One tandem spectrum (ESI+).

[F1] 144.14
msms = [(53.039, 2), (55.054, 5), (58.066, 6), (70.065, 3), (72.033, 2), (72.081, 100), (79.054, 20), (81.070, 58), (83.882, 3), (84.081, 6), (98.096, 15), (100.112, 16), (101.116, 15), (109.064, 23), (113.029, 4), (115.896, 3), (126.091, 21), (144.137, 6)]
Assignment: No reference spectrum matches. No formula scored well. Low-mass fragments fit 84.081 C5H10N+, 72.081 C4H10N+, 58.066 C3H8N+. Retention time: 17.8 min.

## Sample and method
Organism or sample type: Homo sapiens
Instrument: Q Exactive
Clinical group: resistant hypertension patients
Extract: chloroform/methanol/water (1:3:1)
Method: pHILIC, Q Exactive, positive mode MS/MS
Material: urine
Smoking: NonSmoker
Study: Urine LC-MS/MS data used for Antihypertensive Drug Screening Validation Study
